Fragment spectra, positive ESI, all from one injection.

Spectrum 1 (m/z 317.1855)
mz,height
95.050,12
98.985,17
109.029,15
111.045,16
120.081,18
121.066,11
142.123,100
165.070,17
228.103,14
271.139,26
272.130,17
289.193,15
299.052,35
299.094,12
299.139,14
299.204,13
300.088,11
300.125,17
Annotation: Precursor loses CO to 289.193, C2H7N to 272.130. By mass alone: 142.123 C8H16NO+, 121.066 C8H9O+, 120.081 C8H10N+, 111.045 C6H7O2+, 109.029 C6H5O2+, 95.050 C6H7O+. RT = 654 s

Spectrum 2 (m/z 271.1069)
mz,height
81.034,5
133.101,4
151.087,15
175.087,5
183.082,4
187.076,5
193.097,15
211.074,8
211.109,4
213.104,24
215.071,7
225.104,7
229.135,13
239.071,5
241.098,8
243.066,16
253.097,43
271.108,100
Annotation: Likely calcium adduct ion: CaC9H19N4O3+. (p = 0.57). RT = 659 s

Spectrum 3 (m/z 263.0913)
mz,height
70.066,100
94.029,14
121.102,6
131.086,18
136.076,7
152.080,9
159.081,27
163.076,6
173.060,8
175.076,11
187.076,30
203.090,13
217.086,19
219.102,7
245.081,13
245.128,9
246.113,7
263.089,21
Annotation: Precursor loses H2O to 245.081, CH2O2 to 217.086. By mass alone: 131.086 C10H11+, 121.102 C9H13+, 94.029 C5H4NO+, 70.066 C4H8N+. RT = 660 s

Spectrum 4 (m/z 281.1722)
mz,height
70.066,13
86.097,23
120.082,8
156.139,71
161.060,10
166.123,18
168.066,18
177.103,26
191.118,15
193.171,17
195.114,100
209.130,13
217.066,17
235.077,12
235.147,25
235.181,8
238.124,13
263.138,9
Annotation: By mass alone: 86.097 C5H12N+. RT = 660 s

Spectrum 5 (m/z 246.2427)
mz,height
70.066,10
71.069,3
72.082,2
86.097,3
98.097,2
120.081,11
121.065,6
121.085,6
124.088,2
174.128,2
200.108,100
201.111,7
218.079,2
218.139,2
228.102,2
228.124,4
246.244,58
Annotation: Best ion formula, uncertain: C14H32NO2+. RT = 654 s

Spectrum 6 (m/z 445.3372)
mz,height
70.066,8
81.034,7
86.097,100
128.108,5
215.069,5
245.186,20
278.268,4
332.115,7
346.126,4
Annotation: By mass alone: 86.097 C5H12N+, 81.034 C5H5O+, 70.066 C4H8N+. RT = 655 s

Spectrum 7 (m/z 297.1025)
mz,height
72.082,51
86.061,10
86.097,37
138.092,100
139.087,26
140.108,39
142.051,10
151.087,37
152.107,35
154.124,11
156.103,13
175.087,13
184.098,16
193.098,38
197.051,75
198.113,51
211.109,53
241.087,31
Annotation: By mass alone: 156.103 C8H14NO2+, 154.124 C9H16NO+, 152.107 C9H14NO+, 151.087 C8H11N2O+, 142.051 C6H8NO3+, 140.108 C8H14NO+, 139.087 C7H11N2O+, 138.092 C8H12NO+, 86.097 C5H12N+, 86.061 C4H8NO+, 72.082 C4H10N+. RT = 660 s

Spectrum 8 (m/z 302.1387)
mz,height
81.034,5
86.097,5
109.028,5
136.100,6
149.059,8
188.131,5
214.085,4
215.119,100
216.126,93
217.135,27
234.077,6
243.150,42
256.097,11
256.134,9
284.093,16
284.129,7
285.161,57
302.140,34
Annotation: Best ion formula, uncertain: C17H20NO4+. Some main peaks are unassigned, so the spectrum may be mixed. RT = 656 s

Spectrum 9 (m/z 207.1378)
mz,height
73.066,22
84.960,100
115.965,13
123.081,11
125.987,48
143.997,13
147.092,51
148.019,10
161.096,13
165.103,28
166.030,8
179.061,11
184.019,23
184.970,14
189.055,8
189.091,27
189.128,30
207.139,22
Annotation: Best ion formula, uncertain: C13H19O2+. Some main peaks are unassigned, so the spectrum may be mixed. RT = 661 s

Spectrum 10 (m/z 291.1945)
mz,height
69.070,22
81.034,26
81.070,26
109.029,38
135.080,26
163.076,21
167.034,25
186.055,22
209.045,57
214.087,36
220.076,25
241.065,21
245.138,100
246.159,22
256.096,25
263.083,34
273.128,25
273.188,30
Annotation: By mass alone: 109.029 C6H5O2+, 81.070 C6H9+, 81.034 C5H5O+, 69.070 C5H9+. RT = 659 s

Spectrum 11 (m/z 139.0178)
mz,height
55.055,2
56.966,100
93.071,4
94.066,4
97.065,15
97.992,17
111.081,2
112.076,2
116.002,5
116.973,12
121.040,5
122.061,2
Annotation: Likely calcium adduct ion: CaC4H7N2O+. (p = 0.92). RT = 660 s

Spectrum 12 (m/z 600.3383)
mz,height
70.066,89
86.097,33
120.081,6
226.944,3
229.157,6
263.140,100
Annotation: Best ion formula, uncertain: C31H46N5O7+. (p = 0.66). RT = 660 s.
Fragment ions: 70.066 C4H8N+; 86.097 C5H12N+; 120.081 C8H10N+; 263.140 C14H19N2O3+

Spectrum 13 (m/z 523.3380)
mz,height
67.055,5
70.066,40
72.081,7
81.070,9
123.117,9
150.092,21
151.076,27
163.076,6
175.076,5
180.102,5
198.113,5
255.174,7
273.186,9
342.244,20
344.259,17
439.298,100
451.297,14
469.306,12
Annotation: Best ion formula, uncertain: C28H47N2O7+. (p = 0.88). RT = 661 s.
Fragment ions: 67.055 C5H7+; 70.066 C4H8N+; 72.081 C4H10N+; 81.070 C6H9+; 123.117 C9H15+; 150.092 C9H12NO+; 151.076 C9H11O2+; 163.076 C10H11O2+; 175.076 C11H11O2+; 180.102 C10H14NO2+; 198.113 C10H16NO3+; 273.186 C18H25O2+; 342.244 C22H32NO2+; 344.259 C22H34NO2+; 439.298 C27H39N2O3+ (loss of CH8O4); 451.297 C28H39N2O3+ (loss of H8O4); 469.306 C25H43NO7+•

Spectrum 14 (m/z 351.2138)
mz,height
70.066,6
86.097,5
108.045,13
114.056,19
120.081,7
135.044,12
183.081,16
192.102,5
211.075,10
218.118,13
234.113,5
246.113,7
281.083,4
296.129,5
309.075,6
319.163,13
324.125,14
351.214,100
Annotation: By mass alone: 114.056 C5H8NO2+, 108.045 C6H6NO+, 86.097 C5H12N+, 70.066 C4H8N+. RT = 656 s

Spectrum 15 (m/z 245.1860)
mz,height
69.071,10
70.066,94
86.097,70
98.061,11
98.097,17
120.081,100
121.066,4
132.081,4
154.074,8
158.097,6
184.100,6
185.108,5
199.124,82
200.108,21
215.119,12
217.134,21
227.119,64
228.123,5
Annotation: Likely formula C12H24N2O3 ([M+H]+, ion C12H25N2O3+). Likely class: Carboxylic acids and derivatives. (p = 0.74). RT = 655 s.
Fragment ions: 69.071 C5H9+; 70.066 C4H8N+; 86.097 C5H12N+; 98.061 C5H8NO+; 98.097 C6H12N+; 120.081 C8H10N+; 132.081 C9H10N+

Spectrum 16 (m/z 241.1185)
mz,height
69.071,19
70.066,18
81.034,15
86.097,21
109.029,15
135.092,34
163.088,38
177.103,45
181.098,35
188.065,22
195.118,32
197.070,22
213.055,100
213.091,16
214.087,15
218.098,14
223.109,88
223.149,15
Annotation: Best ion formula, uncertain: C11H17N2O4+. May be an in-source fragment. (p = 0.86). RT = 655 s.
Fragment ions: 69.071 C5H9+; 70.066 C4H8N+; 81.034 C5H5O+; 86.097 C5H12N+; 109.029 C6H5O2+; 135.092 C8H11N2+; 177.103 C10H13N2O+ (loss of CH2O2 + H2O); 181.098 C9H13N2O2+ (loss of C2H4O2); 223.109 C11H15N2O3+ (loss of H2O)

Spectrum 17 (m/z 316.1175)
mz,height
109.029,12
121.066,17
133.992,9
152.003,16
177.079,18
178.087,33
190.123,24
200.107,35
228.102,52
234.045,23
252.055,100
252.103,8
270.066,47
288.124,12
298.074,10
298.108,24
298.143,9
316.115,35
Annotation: Likely calcium adduct ion: CaC11H22N3O5+. (p = 0.54). RT = 661 s

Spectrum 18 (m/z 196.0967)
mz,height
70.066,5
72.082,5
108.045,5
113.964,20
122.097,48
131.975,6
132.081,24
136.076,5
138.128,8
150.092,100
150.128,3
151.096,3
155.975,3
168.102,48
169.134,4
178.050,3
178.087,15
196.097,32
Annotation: [M+H]+ of C10H13NO3; best candidate, uncertain: 2-(2-formylpyrrol-1-yl)-3-methylbutanoic acid, CC(C)C(C(=O)O)n1cccc1C=O. (p = 0.52). RT = 658 s.
Ranked candidates for C10H13NO3 [M+H]+: 0.52 2-(2-formylpyrrol-1-yl)-3-methylbutanoic acid, CC(C)C(C(=O)O)n1cccc1C=O; 0.04 5-formyl-4-(2-methylpropyl)-1H-pyrrole-3-carboxylic acid, CC(C)Cc1c(C(=O)O)c[nH]c1C=O; 0.03 3-tert-butyl-4-formyl-1H-pyrrole-2-carboxylic acid, CC(C)(C)c1c(C=O)c[nH]c1C(=O)O; 0.41 other
Fragment ions: 70.066 C4H8N+; 72.082 C4H10N+; 108.045 C6H6NO+ (loss of C4H8O2); 122.097 C8H12N+ (loss of C2H2O3); 132.081 C9H10N+ (loss of CH2O2 + H2O); 136.076 C8H10NO+ (loss of C2H4O2); 150.092 C9H12NO+ (loss of CH2O2); 168.102 C9H14NO2+ (loss of CO); 178.087 C10H12NO2+ (loss of H2O); 196.097 precursor

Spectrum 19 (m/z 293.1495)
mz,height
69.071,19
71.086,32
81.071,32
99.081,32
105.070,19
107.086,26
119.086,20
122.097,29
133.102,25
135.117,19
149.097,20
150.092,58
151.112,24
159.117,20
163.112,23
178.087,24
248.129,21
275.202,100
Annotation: Best ion formula, uncertain: C15H21N2O4+. This spectrum alone may not be enough to confirm it. (p = 0.65). RT = 657 s.
Fragment ions: 69.071 C5H9+; 71.086 C5H11+; 81.071 C6H9+; 99.081 C6H11O+; 105.070 C8H9+; 107.086 C8H11+; 119.086 C9H11+; 122.097 C8H12N+; 133.102 C10H13+; 135.117 C10H15+; 149.097 C10H13O+; 150.092 C9H12NO+; 151.112 C10H15O+; 159.117 C12H15+; 163.112 C11H15O+; 178.087 C10H12NO2+; 248.129 C14H18NO3+ (loss of CH3NO)

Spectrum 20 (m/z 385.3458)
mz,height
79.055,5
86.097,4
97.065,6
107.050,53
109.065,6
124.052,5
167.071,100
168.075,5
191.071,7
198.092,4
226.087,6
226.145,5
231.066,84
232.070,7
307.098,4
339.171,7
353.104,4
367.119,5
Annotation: By mass alone: 109.065 C7H9O+, 107.050 C7H7O+, 97.065 C6H9O+. RT = 660 s

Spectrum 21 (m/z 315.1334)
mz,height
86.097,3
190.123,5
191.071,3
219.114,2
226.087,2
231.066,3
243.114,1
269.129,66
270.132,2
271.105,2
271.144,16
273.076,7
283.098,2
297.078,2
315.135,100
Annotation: [M+H]+ of C17H18N2O4; best candidate, uncertain: COc1ccc2nc(C3CC3)cc(C(=O)NC(C)C(=O)O)c2c1. (p = 0.64). RT = 655 s.
Ranked candidates for C17H18N2O4 [M+H]+: 0.64 COc1ccc2nc(C3CC3)cc(C(=O)NC(C)C(=O)O)c2c1; 0.36 other
Fragment ions: 86.097 C5H12N+; 190.123 C12H16NO+; 269.129 C16H17N2O2+ (loss of CH2O2); 315.135 precursor

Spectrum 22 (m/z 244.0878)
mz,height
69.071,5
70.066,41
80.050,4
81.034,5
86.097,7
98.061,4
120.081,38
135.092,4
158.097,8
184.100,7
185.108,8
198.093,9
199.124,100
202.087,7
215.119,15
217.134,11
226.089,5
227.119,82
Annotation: By mass alone: 158.097 C11H12N+. RT = 661 s

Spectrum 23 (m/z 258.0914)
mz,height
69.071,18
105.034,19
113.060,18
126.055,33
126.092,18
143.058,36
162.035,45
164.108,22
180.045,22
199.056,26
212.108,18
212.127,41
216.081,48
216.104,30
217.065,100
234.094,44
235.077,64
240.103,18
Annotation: Likely metal adduct ion. (p = 0.51). RT = 655 s

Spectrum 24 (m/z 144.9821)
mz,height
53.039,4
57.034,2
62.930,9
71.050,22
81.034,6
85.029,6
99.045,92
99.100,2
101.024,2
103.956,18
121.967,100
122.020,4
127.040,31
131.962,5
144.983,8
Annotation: Likely inorganic or metal-containing ion. A better scan would help confirm this. (p = 0.78). RT = 658 s

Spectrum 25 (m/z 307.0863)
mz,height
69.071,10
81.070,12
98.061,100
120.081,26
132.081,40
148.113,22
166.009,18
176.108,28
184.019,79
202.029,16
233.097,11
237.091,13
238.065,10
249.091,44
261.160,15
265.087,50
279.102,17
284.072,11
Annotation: By mass alone: 148.113 C10H14N+, 132.081 C9H10N+, 120.081 C8H10N+, 98.061 C5H8NO+, 81.070 C6H9+, 69.071 C5H9+. RT = 659 s

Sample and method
Source given for the study: cereal vinegar sediment (food)
MS platform: Q Exactive HF-X
Extract: 80% methanol
Material: cereal vinegar sediment
Method: positive mode, HSS T3, Q Exactive HF-X
Study: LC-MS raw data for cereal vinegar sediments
Tags: cereal vinegar sediment, LC-MS
